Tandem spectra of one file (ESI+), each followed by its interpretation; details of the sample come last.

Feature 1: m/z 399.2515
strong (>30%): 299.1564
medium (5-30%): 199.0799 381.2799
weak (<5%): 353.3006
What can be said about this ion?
Composition C18H40O7P+; not identified further. This scan alone may not settle the call. Some main peaks are unassigned, so the spectrum may be mixed. Retention time: 28.8 min.

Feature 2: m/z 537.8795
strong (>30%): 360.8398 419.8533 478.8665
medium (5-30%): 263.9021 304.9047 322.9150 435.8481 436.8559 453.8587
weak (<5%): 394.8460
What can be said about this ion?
Reads as inorganic or metal-containing ion. Retention time: 28.6 min.

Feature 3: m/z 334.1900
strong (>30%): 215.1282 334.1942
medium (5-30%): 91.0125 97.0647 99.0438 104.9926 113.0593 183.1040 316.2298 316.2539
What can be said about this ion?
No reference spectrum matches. No confident formula. By mass alone: 113.0593 C6H9O2+, 99.0438 C5H7O2+, 97.0647 C6H9O+. Retention time: 28.8 min.

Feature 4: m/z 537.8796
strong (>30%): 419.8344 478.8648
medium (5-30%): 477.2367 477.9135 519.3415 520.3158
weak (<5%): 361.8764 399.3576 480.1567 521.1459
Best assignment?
Reads as inorganic or metal-containing ion. Retention time: 28.9 min.

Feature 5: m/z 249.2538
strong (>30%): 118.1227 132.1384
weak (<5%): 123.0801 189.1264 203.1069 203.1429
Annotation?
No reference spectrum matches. No confident formula. By mass alone: 132.1384 C7H18NO+, 118.1227 C6H16NO+. Retention time: 28.9 min.

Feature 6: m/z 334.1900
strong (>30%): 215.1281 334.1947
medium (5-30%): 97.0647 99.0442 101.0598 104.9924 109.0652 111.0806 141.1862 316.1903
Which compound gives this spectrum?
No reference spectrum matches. No confident formula. By mass alone: 111.0806 C7H11O+, 109.0652 C7H9O+, 101.0598 C5H9O2+, 99.0442 C5H7O2+, 97.0647 C6H9O+. Retention time: 28.6 min.

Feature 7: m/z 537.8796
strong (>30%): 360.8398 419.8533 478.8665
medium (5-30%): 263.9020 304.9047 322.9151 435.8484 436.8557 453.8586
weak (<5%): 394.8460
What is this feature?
Reads as inorganic or metal-containing ion. Retention time: 28.9 min.

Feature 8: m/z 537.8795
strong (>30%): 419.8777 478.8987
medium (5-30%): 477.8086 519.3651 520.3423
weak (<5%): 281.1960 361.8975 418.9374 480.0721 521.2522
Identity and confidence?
Reads as inorganic or metal-containing ion. This scan alone may not settle the call. Retention time: 28.6 min.

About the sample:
Mass spectrometer: LTQ Velos ETD
This injection: method: LC-MS/MS lipidomics positive mode; run type: blank
Data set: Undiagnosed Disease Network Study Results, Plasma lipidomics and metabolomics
